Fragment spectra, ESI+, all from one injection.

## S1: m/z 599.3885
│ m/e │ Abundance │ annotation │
│ 81.0698 │ 0.094 │ C6H9+ │
│ 84.0807 │ 0.536 │ C5H10N+ │
│ 102.0913 │ 0.147 │ C5H12NO+ │
│ 115.0388 │ 0.082 │ C5H7O3+ │
│ 123.1166 │ 0.381 │ C9H15+ │
│ 159.0648 │ 0.234 │ C7H11O4+ │
│ 166.1587 │ 0.151 │ C11H20N+ │
│ 184.1693 │ 0.750 │ C11H22NO+ │
│ 202.1071 │ 0.160 │ C9H16NO4+ │
│ 216.1227 │ 1.000 │ C10H18NO4+ │
│ 242.1379 │ 0.068 │ C12H20NO4+ │
│ 245.1488 │ 0.067 │ C11H21N2O4+ │
│ 254.0698 │ 0.069 │  │
│ 285.1803 │ 0.175 │ C14H25N2O4+ │
│ 298.2007 │ 0.378 │ C16H28NO4+ │
│ 385.2696 │ 0.095 │ C20H37N2O5+ │
│ 499.3017 │ 0.071 │ C25H43N2O8+ │
│ 599.3890 │ 0.719 │ precursor │
Call: Ion formula probably C31H55N2O9+. Retention 165 s.

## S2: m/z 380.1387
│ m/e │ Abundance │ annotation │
│ 91.0541 │ 0.405 │ C7H7+ benzyl/tropylium │
│ 92.0575 │ 0.018 │  │
│ 120.0807 │ 0.022 │  │
│ 132.0806 │ 0.779 │ C9H10N+ │
│ 133.0839 │ 0.028 │  │
│ 319.0544 │ 0.022 │  │
│ 323.1170 │ 0.246 │ C22H15N2O+ loss of C2H3NO │
│ 324.1204 │ 0.039 │  │
│ 349.0965 │ 0.020 │  │
│ 380.1385 │ 1.000 │ precursor │
Call: [M+H]+ of C24H17N3O2, probably Benzomalvin B, CN1C(=O)c2ccccc2-n2c(nc3ccccc3c2=O)C1=Cc1ccccc1. Retention 166 s.
Candidates for C24H17N3O2 [M+H]+, with the chance of each: Benzomalvin B, CN1C(=O)c2ccccc2-n2c(nc3ccccc3c2=O)C1=Cc1ccccc1, p=0.90; none of these, p=0.10

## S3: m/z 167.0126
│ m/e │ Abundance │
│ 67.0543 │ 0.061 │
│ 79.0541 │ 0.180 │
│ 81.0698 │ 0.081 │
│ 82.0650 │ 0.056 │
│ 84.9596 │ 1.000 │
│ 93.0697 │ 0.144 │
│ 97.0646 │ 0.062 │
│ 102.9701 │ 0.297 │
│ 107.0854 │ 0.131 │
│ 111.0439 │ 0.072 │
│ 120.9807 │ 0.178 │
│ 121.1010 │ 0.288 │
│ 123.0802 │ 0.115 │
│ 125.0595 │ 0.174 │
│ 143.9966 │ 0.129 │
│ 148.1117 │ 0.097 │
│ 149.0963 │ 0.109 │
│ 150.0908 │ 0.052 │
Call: Likely calcium adduct ion: CaC5H7N2O2+. A better scan would help confirm this. Retention 166 s.

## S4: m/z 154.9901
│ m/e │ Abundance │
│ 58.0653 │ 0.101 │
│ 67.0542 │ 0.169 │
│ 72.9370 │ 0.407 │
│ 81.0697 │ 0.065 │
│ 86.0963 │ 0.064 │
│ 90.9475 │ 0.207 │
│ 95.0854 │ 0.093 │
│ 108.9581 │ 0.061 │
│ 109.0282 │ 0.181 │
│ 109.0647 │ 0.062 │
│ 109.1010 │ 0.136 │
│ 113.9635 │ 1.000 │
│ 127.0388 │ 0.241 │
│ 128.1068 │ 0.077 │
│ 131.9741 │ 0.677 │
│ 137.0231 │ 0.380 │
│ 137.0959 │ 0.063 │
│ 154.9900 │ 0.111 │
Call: Likely iron adduct ion: FeC4H7N2O+. Retention 167 s.

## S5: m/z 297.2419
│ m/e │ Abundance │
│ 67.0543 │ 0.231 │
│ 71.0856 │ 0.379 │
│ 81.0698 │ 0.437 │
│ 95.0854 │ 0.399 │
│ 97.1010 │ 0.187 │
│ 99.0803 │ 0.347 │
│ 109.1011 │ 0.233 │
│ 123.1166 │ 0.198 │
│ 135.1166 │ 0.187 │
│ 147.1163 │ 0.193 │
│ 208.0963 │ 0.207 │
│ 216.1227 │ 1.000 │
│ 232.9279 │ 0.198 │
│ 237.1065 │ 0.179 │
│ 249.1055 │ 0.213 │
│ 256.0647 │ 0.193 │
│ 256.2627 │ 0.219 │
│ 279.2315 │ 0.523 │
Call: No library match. No confident formula. Mass differences fit H2O to 279.2315. Low-mass fragments fit 135.1166 C10H15+, 123.1166 C9H15+, 109.1011 C8H13+, 99.0803 C6H11O+, 97.1010 C7H13+, 95.0854 C7H11+, 81.0698 C6H9+, 71.0856 C5H11+, 67.0543 C5H7+. Retention 168 s.

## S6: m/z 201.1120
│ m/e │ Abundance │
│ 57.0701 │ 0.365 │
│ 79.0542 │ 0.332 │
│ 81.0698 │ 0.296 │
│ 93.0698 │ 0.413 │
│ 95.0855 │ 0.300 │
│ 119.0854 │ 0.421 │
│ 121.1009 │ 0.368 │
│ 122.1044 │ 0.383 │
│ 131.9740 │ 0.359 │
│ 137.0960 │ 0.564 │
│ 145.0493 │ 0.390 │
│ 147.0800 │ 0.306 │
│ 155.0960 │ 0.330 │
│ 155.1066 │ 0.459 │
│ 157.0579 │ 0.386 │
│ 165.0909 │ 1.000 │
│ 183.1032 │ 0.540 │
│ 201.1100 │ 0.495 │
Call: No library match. No confident formula. Mass differences fit 2 H2O to 165.0909, CH2O2 to 155.1066, C4H8 to 145.0493, CH2O2 + H2O to 137.0960. Low-mass fragments fit 155.1066 C9H15O2+, 145.0493 C6H9O4+, 137.0960 C9H13O+, 95.0855 C7H11+, 93.0698 C7H9+, 81.0698 C6H9+, 79.0542 C6H7+, 57.0701 C4H9+. Retention 171 s.

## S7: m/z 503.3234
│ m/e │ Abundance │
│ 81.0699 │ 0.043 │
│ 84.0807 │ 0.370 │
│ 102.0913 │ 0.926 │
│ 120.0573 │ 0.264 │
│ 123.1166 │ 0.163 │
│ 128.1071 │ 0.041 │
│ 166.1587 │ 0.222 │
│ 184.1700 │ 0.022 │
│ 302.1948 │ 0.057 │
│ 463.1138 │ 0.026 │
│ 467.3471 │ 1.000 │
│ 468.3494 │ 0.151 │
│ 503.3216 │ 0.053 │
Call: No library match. No confident formula. Mass differences fit HCl to 467.3471. Low-mass fragments fit 166.1587 C11H20N+, 123.1166 C9H15+, 102.0913 C5H12NO+, 84.0807 C5H10N+. Often a marker: 84.0807 (lysine or pipecolate immonium); isomers are possible. Retention 172 s.

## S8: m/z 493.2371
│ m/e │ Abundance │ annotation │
│ 55.0545 │ 0.085 │ C4H7+ │
│ 72.0807 │ 1.000 │ C4H10N+ │
│ 100.0755 │ 0.251 │ C5H10NO+ │
│ 111.0438 │ 0.089 │ C6H7O2+ │
│ 114.0912 │ 0.027 │  │
│ 128.0704 │ 0.079 │ C6H10NO2+ │
│ 153.0542 │ 0.039 │  │
│ 205.0806 │ 0.158 │ C7H13N2O5+ │
│ 217.0809 │ 0.053 │ C8H13N2O5+ │
│ 231.0861 │ 0.026 │  │
│ 237.1064 │ 0.050 │  │
│ 249.1067 │ 0.228 │ C9H17N2O6+ │
│ 261.1071 │ 0.101 │ C10H17N2O6+ │
│ 281.1330 │ 0.035 │  │
│ 293.1326 │ 0.103 │  │
│ 431.1973 │ 0.186 │  │
│ 463.2248 │ 0.082 │  │
│ 493.2389 │ 0.063 │ precursor │
Call: Ion formula probably C21H37N2O11+. This ion alone may not settle the call. Retention 181 s.

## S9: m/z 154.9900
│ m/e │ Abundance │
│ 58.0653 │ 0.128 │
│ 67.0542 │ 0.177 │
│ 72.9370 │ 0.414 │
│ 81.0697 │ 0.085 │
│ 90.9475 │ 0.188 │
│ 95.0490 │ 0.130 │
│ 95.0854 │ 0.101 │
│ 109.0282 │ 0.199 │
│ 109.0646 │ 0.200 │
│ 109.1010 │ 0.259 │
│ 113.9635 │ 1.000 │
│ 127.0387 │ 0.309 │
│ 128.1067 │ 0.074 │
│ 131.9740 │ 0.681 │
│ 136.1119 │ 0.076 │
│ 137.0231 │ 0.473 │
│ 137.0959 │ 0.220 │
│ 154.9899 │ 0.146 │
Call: Likely iron adduct ion: FeC4H7N2O+. Retention 181 s.

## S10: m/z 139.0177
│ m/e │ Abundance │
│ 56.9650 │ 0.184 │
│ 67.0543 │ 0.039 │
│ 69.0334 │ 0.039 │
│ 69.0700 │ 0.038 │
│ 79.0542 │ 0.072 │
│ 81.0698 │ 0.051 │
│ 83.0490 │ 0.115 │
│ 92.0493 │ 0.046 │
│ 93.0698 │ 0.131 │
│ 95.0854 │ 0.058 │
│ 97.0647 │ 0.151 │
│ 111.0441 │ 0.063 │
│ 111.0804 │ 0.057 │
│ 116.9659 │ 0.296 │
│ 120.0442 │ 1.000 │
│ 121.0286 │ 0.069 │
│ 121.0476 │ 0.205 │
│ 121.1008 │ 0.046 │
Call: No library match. No confident formula. Retention 192 s.

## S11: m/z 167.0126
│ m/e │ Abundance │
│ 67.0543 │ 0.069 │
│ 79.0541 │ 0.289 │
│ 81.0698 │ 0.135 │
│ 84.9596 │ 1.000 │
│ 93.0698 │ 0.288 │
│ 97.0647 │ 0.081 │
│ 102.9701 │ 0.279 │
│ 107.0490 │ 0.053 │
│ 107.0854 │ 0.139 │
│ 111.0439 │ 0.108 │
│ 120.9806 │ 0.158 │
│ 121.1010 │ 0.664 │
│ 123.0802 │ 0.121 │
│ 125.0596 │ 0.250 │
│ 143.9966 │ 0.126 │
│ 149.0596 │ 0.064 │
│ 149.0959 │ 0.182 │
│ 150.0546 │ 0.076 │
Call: Reads as inorganic or metal-containing ion. A better scan would help confirm this. Retention 194 s.

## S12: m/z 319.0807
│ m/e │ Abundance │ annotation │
│ 127.0388 │ 0.143 │ C6H7O3+ from *Cc1cc(O)cc(=O)o1 │
│ 130.0649 │ 0.056 │  │
│ 132.0806 │ 0.076 │  │
│ 144.0805 │ 0.110 │  │
│ 151.0387 │ 0.579 │ C8H7O3+ │
│ 153.0179 │ 0.059 │ C7H5O4+ │
│ 159.0914 │ 0.292 │  │
│ 160.0951 │ 0.047 │  │
│ 163.0724 │ 0.052 │  │
│ 170.0597 │ 0.057 │  │
│ 191.0699 │ 0.151 │ C11H11O3+ │
│ 193.0492 │ 0.106 │ C10H9O4+ from *C1(O)CC(=O)c2c(C)cc(O)cc2O1 │
│ 195.0285 │ 0.066 │ C9H7O5+ │
│ 259.0596 │ 1.000 │ C14H11O5+ loss of C2H4O2 │
│ 260.0630 │ 0.087 │  │
│ 301.0700 │ 0.343 │ C16H13O6+ loss of H2O │
│ 301.1537 │ 0.159 │  │
│ 302.1572 │ 0.046 │  │
Call: [M+H]+ of C16H14O7, probably SEK-4b, Cc1cc(O)cc2c1C(=O)CC(O)(Cc1cc(O)cc(=O)o1)O2. Retention 197 s.
Candidates for C16H14O7 [M+H]+, with the chance of each: SEK-4b, Cc1cc(O)cc2c1C(=O)CC(O)(Cc1cc(O)cc(=O)o1)O2, p=0.84; CC1(O)CC(=O)c2c(Cc3cc(O)cc(=O)o3)cc(O)cc2O1, p=0.03; none of these, p=0.13

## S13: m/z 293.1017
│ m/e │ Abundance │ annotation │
│ 81.0714 │ 0.073 │  │
│ 102.0929 │ 0.049 │  │
│ 123.1183 │ 0.122 │  │
│ 143.0940 │ 0.095 │  │
│ 185.0544 │ 0.042 │  │
│ 201.0907 │ 0.073 │ C13H13O2+ loss of C2H4O4 │
│ 202.1074 │ 0.100 │  │
│ 213.0909 │ 0.063 │ C14H13O2+ loss of CH4O4 │
│ 217.0804 │ 0.074 │  │
│ 229.0857 │ 0.240 │ C14H13O3+ loss of CH2O2 + H2O │
│ 231.1011 │ 0.053 │ C14H15O3+ loss of CH2O3 │
│ 239.0696 │ 0.066 │ C15H11O3+ loss of 3 H2O │
│ 249.1068 │ 0.104 │  │
│ 257.0804 │ 1.000 │ C15H13O4+ loss of 2 H2O │
│ 258.0839 │ 0.081 │  │
│ 261.1075 │ 0.047 │  │
│ 275.0910 │ 0.369 │ C15H15O5+ loss of H2O │
│ 293.1012 │ 0.056 │ precursor │
Call: [M+H]+ of C15H16O6, probably Altenuene, COc1cc(O)c2c(c1)C1=CC(O)C(O)CC1(C)OC2=O. Retention 199 s.
Candidates for C15H16O6 [M+H]+, with the chance of each: Altenuene, COc1cc(O)c2c(c1)C1=CC(O)C(O)CC1(C)OC2=O, p=0.76; none of these, p=0.24

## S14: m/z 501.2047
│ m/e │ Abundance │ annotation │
│ 72.0807 │ 0.035 │ C4H10N+ │
│ 100.0756 │ 0.182 │ C5H10NO+ │
│ 111.0438 │ 0.026 │  │
│ 128.0706 │ 0.029 │  │
│ 139.0728 │ 0.024 │  │
│ 151.0724 │ 0.061 │ C7H12NaO2+ │
│ 163.0728 │ 0.026 │  │
│ 168.0629 │ 0.108 │ C6H11NNaO3+ │
│ 195.0990 │ 0.023 │  │
│ 210.0729 │ 0.038 │ C8H13NNaO4+ │
│ 211.0561 │ 0.028 │  │
│ 240.0833 │ 0.036 │ C9H15NNaO5+ │
│ 285.0753 │ 0.018 │  │
│ 296.1096 │ 0.072 │ C12H19NNaO6+ │
│ 356.1308 │ 0.832 │ C14H23NNaO8+ │
│ 357.1328 │ 0.075 │  │
│ 441.1828 │ 0.030 │  │
│ 501.2046 │ 1.000 │ precursor │
Call: C20H34N2NaO11+; most likely C20H34N2O11 as [M+Na]+. No structure assigned. Retention 199 s.

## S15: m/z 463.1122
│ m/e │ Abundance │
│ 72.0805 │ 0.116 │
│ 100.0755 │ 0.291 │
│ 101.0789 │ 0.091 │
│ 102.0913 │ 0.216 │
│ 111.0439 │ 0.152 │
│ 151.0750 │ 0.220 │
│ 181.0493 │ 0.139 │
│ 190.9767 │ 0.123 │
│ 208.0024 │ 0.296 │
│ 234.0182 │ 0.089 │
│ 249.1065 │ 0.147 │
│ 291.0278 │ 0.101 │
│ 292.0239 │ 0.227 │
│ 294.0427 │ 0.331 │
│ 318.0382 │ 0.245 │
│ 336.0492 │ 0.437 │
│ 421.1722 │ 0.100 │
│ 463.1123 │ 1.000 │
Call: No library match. No confident formula. Low-mass fragments fit 111.0439 C6H7O2+, 102.0913 C5H12NO+, 100.0755 C5H10NO+, 72.0805 C4H10N+. Retention 200 s.

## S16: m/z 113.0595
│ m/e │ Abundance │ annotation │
│ 67.0543 │ 0.054 │ C5H7+ loss of CH2O2 │
│ 68.0495 │ 0.037 │  │
│ 69.0335 │ 0.639 │ C4H5O+ loss of C2H4O │
│ 69.0699 │ 0.044 │ C5H9+ loss of CO2 │
│ 70.0287 │ 0.076 │  │
│ 70.0367 │ 0.016 │  │
│ 70.0651 │ 0.026 │  │
│ 71.0491 │ 0.033 │ C4H7O+ loss of C2H2O │
│ 72.9371 │ 0.030 │  │
│ 79.0541 │ 0.056 │  │
│ 85.0646 │ 0.017 │  │
│ 90.9478 │ 0.019 │  │
│ 95.0490 │ 0.044 │ C6H7O+ loss of H2O │
│ 95.0856 │ 0.018 │  │
│ 96.0079 │ 0.039 │  │
│ 96.0806 │ 0.098 │  │
│ 97.0648 │ 0.015 │  │
│ 113.0595 │ 1.000 │ precursor │
Call: [M+H-H2O]+ of C6H10O3; best candidate, uncertain: (Hydroxyethyl)methacrylate, C=C(C)C(=O)OCCO. Retention 202 s.
Candidates for C6H10O3 [M+H-H2O]+, with the chance of each: (Hydroxyethyl)methacrylate, C=C(C)C(=O)OCCO, p=0.67; none of these, p=0.33

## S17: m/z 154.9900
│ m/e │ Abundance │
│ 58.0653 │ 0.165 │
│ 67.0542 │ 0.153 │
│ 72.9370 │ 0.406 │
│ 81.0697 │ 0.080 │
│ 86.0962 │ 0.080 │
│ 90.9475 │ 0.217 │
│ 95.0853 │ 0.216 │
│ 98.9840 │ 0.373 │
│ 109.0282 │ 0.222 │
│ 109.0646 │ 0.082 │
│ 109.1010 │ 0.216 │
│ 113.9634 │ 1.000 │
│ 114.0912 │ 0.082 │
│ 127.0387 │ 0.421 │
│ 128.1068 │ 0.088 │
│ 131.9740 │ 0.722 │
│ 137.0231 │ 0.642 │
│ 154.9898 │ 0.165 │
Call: Likely iron adduct ion: FeC4H7N2O+. Retention 206 s.

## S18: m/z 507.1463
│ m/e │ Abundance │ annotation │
│ 168.1016 │ 0.021 │  │
│ 184.0965 │ 0.029 │  │
│ 205.0679 │ 1.000 │ C6H14NaO6+ │
│ 206.0714 │ 0.037 │  │
│ 267.1699 │ 0.044 │  │
│ 268.1733 │ 0.063 │  │
│ 295.0570 │ 0.046 │ C15H12NaO5+ │
│ 295.1648 │ 0.035 │  │
│ 296.1679 │ 0.067 │  │
│ 325.0676 │ 0.102 │ C16H14NaO6+ │
│ 343.0781 │ 0.057 │ C16H16NaO7+ │
│ 465.1114 │ 0.056 │  │
│ 466.1136 │ 0.026 │  │
│ 507.1461 │ 0.688 │ precursor │
Call: C22H28NaO12+; most likely C22H28O12 as [M+Na]+. No structure assigned. Retention 212 s.

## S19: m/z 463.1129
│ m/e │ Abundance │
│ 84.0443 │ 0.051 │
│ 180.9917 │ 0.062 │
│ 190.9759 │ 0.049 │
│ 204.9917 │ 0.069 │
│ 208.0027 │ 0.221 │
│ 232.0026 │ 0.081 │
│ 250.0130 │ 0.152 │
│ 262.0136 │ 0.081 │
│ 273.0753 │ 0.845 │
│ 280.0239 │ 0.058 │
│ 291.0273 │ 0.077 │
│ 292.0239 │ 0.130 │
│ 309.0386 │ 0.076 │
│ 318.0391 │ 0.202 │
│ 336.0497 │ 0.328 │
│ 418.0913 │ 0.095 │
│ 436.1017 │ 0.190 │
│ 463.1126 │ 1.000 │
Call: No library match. No confident formula. Mass differences fit HCN to 436.1017, CH3NO to 418.0913. Low-mass fragments fit 84.0443 C4H6NO+. Retention 215 s.

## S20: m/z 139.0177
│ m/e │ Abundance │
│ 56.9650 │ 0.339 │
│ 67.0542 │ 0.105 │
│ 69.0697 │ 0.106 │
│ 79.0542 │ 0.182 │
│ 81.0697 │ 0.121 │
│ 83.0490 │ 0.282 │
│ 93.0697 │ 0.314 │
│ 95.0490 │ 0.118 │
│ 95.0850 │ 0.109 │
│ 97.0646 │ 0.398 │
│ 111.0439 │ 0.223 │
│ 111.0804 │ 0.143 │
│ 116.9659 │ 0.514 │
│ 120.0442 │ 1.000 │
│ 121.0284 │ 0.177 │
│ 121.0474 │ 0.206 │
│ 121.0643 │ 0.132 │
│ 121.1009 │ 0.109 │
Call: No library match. No confident formula. Retention 216 s.

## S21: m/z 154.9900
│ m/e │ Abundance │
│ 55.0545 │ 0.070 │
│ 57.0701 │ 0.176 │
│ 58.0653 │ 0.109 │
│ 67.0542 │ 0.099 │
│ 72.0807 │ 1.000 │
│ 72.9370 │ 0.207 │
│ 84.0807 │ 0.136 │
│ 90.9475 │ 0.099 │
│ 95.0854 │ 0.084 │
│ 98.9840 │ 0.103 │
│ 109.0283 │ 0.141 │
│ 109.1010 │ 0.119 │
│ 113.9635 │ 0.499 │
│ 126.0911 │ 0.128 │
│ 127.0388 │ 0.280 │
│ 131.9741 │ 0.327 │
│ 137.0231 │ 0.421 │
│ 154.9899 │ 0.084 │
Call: Likely iron adduct ion: FeC4H7N2O+. Retention 217 s.

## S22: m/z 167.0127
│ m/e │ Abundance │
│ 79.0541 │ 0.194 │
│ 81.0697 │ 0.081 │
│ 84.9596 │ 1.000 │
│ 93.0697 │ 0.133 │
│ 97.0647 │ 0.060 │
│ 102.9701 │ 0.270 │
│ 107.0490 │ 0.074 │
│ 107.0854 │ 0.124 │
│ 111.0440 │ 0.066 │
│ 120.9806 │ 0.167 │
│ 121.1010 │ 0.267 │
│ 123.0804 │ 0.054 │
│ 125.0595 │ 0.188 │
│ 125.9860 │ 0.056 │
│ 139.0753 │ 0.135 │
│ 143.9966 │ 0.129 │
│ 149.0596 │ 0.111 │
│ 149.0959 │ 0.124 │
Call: Reads as inorganic or metal-containing ion. A better scan would help confirm this. Retention 219 s.

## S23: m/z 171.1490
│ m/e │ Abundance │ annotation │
│ 55.0545 │ 0.040 │ C4H7+ │
│ 72.0443 │ 0.346 │ C3H6NO+ loss of C6H13N │
│ 81.0698 │ 0.035 │ C6H9+ loss of C3H10N2O │
│ 83.0854 │ 0.106 │ C6H11+ loss of C3H8N2O │
│ 89.0708 │ 0.627 │ C3H9N2O+ loss of C6H10 │
│ 97.0074 │ 0.064 │  │
│ 100.1119 │ 0.048 │ C6H14N+ loss of C3H5NO │
│ 109.1011 │ 0.062 │ C8H13+ loss of CH6N2O │
│ 111.0440 │ 0.036 │  │
│ 120.0234 │ 0.046 │  │
│ 125.0595 │ 0.063 │  │
│ 125.9609 │ 0.043 │  │
│ 130.0077 │ 0.060 │  │
│ 130.9663 │ 0.062 │  │
│ 148.0182 │ 0.130 │  │
│ 148.9768 │ 0.202 │  │
│ 153.0907 │ 0.047 │  │
│ 171.1488 │ 1.000 │ precursor │
Call: [M+H]+ of C9H18N2O; a weak lead is 3-Cyclohexyl-1,1-dimethylurea, CN(C)C(=O)NC1CCCCC1 or something close to it. Retention 219 s.
Candidates for C9H18N2O [M+H]+, with the chance of each: 3-Cyclohexyl-1,1-dimethylurea, CN(C)C(=O)NC1CCCCC1, p=0.48; none of these, p=0.52

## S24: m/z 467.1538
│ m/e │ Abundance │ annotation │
│ 69.0335 │ 0.027 │  │
│ 229.0856 │ 0.035 │  │
│ 257.0802 │ 0.032 │  │
│ 259.0959 │ 0.078 │ C15H15O4+ │
│ 273.0753 │ 0.108 │ C15H13O5+ │
│ 285.0751 │ 1.000 │ C16H13O5+ │
│ 286.0785 │ 0.097 │  │
│ 287.0905 │ 0.020 │  │
│ 303.0856 │ 0.405 │ C16H15O6+ │
│ 304.0890 │ 0.046 │  │
Call: C22H27O11+; most likely C22H26O11 as [M+H]+. No structure assigned. Retention 223 s.

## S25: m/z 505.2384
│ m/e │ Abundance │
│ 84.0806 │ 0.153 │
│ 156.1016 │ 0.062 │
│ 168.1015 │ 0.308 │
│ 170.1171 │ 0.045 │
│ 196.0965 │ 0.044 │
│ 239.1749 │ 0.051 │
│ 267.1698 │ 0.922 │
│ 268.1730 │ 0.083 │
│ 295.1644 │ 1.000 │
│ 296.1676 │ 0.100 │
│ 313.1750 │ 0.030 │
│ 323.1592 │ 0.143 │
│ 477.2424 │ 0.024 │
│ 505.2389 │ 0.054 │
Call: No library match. Ranked ion formulas (unconfirmed): C23H41N2O6S2+ 0.67. If right, neutral C23H40N2O6S2, [M+H]+. Under C23H41N2O6S2+: assigned ions: 323.1592 C16H23N2O5+, 295.1644 C15H23N2O4+, 267.1698 C14H23N2O3+, 239.1749 C13H23N2O2+, 196.0965 C10H14NO3+, 170.1171 C9H16NO2+, 168.1015 C9H14NO2+, 156.1016 C8H14NO2+, 84.0806 C5H10N+. Retention 225 s.

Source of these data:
Organism or sample type: Alternaria
MS platform: Q Exactive
Study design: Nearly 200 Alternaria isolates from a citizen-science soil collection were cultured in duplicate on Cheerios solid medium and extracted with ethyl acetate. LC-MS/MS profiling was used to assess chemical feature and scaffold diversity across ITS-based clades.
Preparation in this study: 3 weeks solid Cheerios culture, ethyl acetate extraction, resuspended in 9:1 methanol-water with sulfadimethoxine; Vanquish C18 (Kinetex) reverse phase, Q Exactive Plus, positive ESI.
Material: fungal culture extract
Extract: ethyl acetate
Time: 3 weeks
Method: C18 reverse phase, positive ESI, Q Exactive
Project: Chemical and Genetic Fungal Diversity
